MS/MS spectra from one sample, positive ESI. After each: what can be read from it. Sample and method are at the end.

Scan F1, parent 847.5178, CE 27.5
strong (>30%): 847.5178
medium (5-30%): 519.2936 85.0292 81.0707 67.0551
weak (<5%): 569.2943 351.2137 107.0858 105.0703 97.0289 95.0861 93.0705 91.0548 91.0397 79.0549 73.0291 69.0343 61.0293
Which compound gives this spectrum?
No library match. No confident formula. Low-mass fragments fit 107.0858 C8H11+, 105.0703 C8H9+, 97.0289 C5H5O2+, 95.0861 C7H11+, 93.0705 C7H9+, 91.0548 C7H7+. Possible markers: 91.0548 (benzyl or tropylium).

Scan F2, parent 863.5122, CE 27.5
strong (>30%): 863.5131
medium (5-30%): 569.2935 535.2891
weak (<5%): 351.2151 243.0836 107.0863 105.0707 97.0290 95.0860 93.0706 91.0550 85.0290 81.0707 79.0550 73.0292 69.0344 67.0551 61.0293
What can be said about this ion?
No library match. No confident formula. Low-mass fragments fit 97.0290 C5H5O2+, 95.0860 C7H11+, 85.0290 C4H5O2+.

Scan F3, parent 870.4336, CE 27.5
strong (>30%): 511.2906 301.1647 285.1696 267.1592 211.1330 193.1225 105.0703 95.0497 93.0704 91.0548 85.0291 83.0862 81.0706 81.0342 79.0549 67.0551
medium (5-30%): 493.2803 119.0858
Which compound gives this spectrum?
Tentative composition C39H68NO20+.
Peaks:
- 67.0551 C5H7+
- 79.0549 C6H7+
- 81.0342 C5H5O+
- 81.0706 C6H9+
- 83.0862 C6H11+
- 85.0291 C4H5O2+
- 91.0548 C7H7+
- 93.0704 C7H9+
- 95.0497 C6H7O+
- 105.0703 C8H9+
- 119.0858 C9H11+
- 193.1225 C12H17O2+
- 211.1330 C12H19O3+
- 267.1592 C15H23O4+
- 285.1696 C15H25O5+
- 301.1647 C15H25O6+
- 493.2803 C27H41O8+
- 511.2906 C27H43O9+

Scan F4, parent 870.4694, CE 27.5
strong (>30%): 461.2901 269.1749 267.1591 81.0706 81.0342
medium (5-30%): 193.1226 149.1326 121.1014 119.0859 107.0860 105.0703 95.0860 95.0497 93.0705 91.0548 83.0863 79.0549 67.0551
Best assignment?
C40H72NO19+; most likely C40H68O19 as [M+NH4]+. No structure assigned.
Peaks:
- 67.0551 C5H7+
- 79.0549 C6H7+
- 81.0342 C5H5O+
- 81.0706 C6H9+
- 83.0863 C6H11+
- 91.0548 C7H7+
- 93.0705 C7H9+
- 95.0497 C6H7O+
- 95.0860 C7H11+
- 105.0703 C8H9+
- 107.0860 C8H11+
- 119.0859 C9H11+
- 121.1014 C9H13+
- 149.1326 C11H17+
- 193.1226 C12H17O2+
- 267.1591 C15H23O4+
- 269.1749 C15H25O4+
- 461.2901 C27H41O6+

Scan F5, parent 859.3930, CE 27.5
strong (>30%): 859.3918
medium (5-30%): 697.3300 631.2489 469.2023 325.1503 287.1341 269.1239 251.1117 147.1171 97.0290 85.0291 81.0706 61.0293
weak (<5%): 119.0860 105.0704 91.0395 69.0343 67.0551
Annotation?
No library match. No confident formula. Low-mass fragments fit 147.1171 C11H15+, 119.0860 C9H11+, 105.0704 C8H9+, 97.0290 C5H5O2+, 91.0395 C3H7O3+.

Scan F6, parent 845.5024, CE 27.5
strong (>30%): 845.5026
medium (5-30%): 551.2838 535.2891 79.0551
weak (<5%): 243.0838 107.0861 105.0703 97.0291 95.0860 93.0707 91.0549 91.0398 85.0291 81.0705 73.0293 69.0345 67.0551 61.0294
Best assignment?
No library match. No confident formula. Low-mass fragments fit 107.0861 C8H11+, 105.0703 C8H9+, 95.0860 C7H11+.

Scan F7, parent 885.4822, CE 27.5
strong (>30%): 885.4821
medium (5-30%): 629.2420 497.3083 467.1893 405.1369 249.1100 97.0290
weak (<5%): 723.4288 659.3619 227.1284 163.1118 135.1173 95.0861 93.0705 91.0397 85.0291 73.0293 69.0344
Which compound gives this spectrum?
C43H74NaO17+; most likely C43H74O17 as [M+Na]+. No structure assigned.
Peaks:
- 69.0344 C4H5O+
- 73.0293 C3H5O2+
- 85.0291 C4H5O2+
- 91.0397 C3H7O3+
- 93.0705 C7H9+
- 95.0861 C7H11+
- 97.0290 C5H5O2+
- 135.1173 C10H15+
- 163.1118 C11H15O+
- 227.1284 C12H19O4+
- 249.1100 C12H18NaO4+
- 405.1369 C15H26NaO11+
- 467.1893 C21H32NaO10+
- 497.3083 C25H46NaO8+
- 629.2420 C27H42NaO15+
- 659.3619 C31H56NaO13+
- 723.4288 C37H64NaO12+
- 885.4821 C43H74NaO17+ (precursor)

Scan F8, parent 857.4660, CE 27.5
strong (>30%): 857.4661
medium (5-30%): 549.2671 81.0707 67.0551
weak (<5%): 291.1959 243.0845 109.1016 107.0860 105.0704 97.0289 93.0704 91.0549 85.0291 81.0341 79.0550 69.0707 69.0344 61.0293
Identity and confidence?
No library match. No confident formula. Low-mass fragments fit 109.1016 C8H13+, 107.0860 C8H11+, 105.0704 C8H9+, 97.0289 C5H5O2+, 93.0704 C7H9+.

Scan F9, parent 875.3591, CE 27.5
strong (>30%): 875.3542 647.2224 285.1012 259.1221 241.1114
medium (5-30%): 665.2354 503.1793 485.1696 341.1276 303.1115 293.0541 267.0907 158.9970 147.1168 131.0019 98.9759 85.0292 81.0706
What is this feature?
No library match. No confident formula. Low-mass fragments fit 147.1168 C11H15+.

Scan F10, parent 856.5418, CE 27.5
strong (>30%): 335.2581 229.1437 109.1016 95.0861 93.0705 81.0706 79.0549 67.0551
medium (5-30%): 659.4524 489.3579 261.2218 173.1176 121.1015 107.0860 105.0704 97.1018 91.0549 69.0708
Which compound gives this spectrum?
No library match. No confident formula. Low-mass fragments fit 173.1176 C9H17O3+, 121.1015 C9H13+, 109.1016 C8H13+, 107.0860 C8H11+, 105.0704 C8H9+, 97.1018 C7H13+, 95.0861 C7H11+, 93.0705 C7H9+.

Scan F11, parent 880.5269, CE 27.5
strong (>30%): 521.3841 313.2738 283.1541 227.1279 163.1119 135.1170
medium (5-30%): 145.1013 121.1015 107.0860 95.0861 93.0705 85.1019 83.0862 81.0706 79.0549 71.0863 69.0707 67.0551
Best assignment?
C43H78NO17+; most likely C43H74O17 as [M+NH4]+. No structure assigned.
Peaks:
- 67.0551 C5H7+
- 69.0707 C5H9+
- 71.0863 C5H11+
- 79.0549 C6H7+
- 81.0706 C6H9+
- 83.0862 C6H11+
- 85.1019 C6H13+
- 93.0705 C7H9+
- 95.0861 C7H11+
- 107.0860 C8H11+
- 121.1015 C9H13+
- 135.1170 C10H15+
- 145.1013 C11H13+
- 163.1119 C11H15O+
- 227.1279 C12H19O4+
- 283.1541 C15H23O5+
- 313.2738 C19H37O3+
- 521.3841 C31H53O6+

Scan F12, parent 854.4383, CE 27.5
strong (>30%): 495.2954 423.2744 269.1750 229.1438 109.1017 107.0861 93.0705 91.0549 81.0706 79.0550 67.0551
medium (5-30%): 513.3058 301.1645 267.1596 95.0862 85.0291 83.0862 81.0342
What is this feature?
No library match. No confident formula. Low-mass fragments fit 109.1017 C8H13+, 107.0861 C8H11+, 93.0705 C7H9+.

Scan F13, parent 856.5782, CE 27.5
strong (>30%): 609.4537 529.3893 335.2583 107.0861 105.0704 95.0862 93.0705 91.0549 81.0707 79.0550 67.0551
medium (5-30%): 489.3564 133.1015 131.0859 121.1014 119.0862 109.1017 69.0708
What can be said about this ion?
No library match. No confident formula. Low-mass fragments fit 133.1015 C10H13+, 131.0859 C10H11+, 121.1014 C9H13+, 119.0862 C9H11+, 109.1017 C8H13+, 107.0861 C8H11+, 105.0704 C8H9+, 93.0705 C7H9+.

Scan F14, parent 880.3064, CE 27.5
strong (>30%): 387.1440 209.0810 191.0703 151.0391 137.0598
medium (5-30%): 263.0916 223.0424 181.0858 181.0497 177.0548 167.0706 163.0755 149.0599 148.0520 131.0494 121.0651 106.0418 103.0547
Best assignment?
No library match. No confident formula. Low-mass fragments fit 167.0706 C9H11O3+, 137.0598 C8H9O2+, 121.0651 C8H9O+, 103.0547 C8H7+.

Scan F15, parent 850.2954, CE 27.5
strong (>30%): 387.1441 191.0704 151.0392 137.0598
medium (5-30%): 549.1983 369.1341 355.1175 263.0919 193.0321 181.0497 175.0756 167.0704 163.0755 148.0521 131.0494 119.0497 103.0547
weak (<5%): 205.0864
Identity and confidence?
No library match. No confident formula. Low-mass fragments fit 137.0598 C8H9O2+, 103.0547 C8H7+.

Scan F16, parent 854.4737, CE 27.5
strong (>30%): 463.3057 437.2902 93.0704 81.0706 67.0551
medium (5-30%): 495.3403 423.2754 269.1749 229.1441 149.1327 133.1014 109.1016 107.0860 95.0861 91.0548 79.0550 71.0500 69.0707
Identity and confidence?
Tentative composition C40H72NO18+.
Peaks:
- 67.0551 C5H7+
- 69.0707 C5H9+
- 71.0500 C4H7O+
- 79.0550 C6H7+
- 81.0706 C6H9+
- 91.0548 C7H7+
- 93.0704 C7H9+
- 95.0861 C7H11+
- 107.0860 C8H11+
- 109.1016 C8H13+
- 133.1014 C10H13+
- 149.1327 C11H17+
- 229.1441 C12H21O4+
- 269.1749 C15H25O4+
- 423.2754 C24H39O6+
- 437.2902 C25H41O6+
- 463.3057 C27H43O6+

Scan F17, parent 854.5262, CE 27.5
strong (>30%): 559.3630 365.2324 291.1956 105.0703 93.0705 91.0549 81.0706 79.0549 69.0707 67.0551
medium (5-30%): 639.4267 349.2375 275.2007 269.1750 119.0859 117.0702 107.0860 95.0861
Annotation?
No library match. No confident formula. Low-mass fragments fit 119.0859 C9H11+, 117.0702 C9H9+, 107.0860 C8H11+, 105.0703 C8H9+, 95.0861 C7H11+, 93.0705 C7H9+.

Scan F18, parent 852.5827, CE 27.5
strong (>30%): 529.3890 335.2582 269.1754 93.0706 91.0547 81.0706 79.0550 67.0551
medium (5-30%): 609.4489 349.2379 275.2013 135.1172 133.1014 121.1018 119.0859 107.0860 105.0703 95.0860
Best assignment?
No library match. No confident formula. Low-mass fragments fit 135.1172 C10H15+, 133.1014 C10H13+, 121.1018 C9H13+, 119.0859 C9H11+, 107.0860 C8H11+, 105.0703 C8H9+, 95.0860 C7H11+, 91.0547 C7H7+. Possible markers: 91.0547 (benzyl or tropylium).

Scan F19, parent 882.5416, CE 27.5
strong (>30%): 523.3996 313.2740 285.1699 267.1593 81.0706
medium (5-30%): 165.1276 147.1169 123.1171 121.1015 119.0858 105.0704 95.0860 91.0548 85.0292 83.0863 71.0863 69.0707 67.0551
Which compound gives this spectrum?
C43H80NO17+; most likely C43H76O17 as [M+NH4]+. No structure assigned.
Peaks:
- 67.0551 C5H7+
- 69.0707 C5H9+
- 71.0863 C5H11+
- 81.0706 C6H9+
- 83.0863 C6H11+
- 85.0292 C4H5O2+
- 91.0548 C7H7+
- 95.0860 C7H11+
- 105.0704 C8H9+
- 119.0858 C9H11+
- 121.1015 C9H13+
- 123.1171 C9H15+
- 147.1169 C11H15+
- 165.1276 C11H17O+
- 267.1593 C15H23O4+
- 285.1699 C15H25O5+
- 313.2740 C19H37O3+
- 523.3996 C31H55O6+

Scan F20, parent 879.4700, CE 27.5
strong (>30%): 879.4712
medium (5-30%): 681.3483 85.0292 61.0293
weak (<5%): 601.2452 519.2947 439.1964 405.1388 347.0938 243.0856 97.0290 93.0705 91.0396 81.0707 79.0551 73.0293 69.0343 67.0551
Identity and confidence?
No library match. No confident formula. Low-mass fragments fit 97.0290 C5H5O2+.

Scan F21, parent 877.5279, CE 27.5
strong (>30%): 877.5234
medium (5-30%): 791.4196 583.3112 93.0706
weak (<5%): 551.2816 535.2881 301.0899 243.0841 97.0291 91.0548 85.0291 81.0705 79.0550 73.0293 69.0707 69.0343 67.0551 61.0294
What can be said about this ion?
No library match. No confident formula. Low-mass fragments fit 91.0548 C7H7+. Possible markers: 91.0548 (benzyl or tropylium).

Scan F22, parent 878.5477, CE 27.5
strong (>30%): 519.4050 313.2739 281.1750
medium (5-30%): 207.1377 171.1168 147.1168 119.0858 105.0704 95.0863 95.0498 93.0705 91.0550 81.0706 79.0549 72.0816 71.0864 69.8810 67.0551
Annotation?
C44H80NO16+; most likely C44H76O16 as [M+NH4]+. No structure assigned.
Peaks:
- 67.0551 C5H7+
- 71.0864 C5H11+
- 79.0549 C6H7+
- 81.0706 C6H9+
- 91.0550 C7H7+
- 93.0705 C7H9+
- 95.0498 C6H7O+
- 95.0863 C7H11+
- 105.0704 C8H9+
- 119.0858 C9H11+
- 147.1168 C11H15+
- 171.1168 C13H15+
- 207.1377 C13H19O2+
- 281.1750 C16H25O4+
- 313.2739 C19H37O3+
- 519.4050 C32H55O5+

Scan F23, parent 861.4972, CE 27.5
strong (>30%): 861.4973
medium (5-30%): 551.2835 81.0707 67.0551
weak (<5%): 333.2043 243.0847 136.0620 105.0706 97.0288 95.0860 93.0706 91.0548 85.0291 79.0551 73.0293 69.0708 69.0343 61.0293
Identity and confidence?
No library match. No confident formula. Low-mass fragments fit 136.0620 C5H6N5+, 97.0288 C5H5O2+, 95.0860 C7H11+, 91.0548 C7H7+. Possible markers: 136.0620 (protonated adenine), 91.0548 (benzyl or tropylium).

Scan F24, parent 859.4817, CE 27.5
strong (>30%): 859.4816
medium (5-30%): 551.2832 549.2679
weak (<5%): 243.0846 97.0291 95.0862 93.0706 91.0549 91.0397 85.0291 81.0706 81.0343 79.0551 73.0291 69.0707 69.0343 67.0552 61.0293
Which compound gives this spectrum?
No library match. No confident formula.

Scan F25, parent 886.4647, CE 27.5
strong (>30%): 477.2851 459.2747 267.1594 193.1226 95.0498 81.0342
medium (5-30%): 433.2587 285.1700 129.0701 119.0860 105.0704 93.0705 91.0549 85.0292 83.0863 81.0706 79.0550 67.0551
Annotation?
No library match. No confident formula. Low-mass fragments fit 129.0701 C10H9+, 119.0860 C9H11+, 105.0704 C8H9+, 95.0498 C6H7O+, 93.0705 C7H9+.

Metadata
Study organism: Rhynchosia volubilis
Instrument: Q Exactive
Dataset: Reference metabolome of Rhynchosia volubilis, several tissues, redundant spectra removed
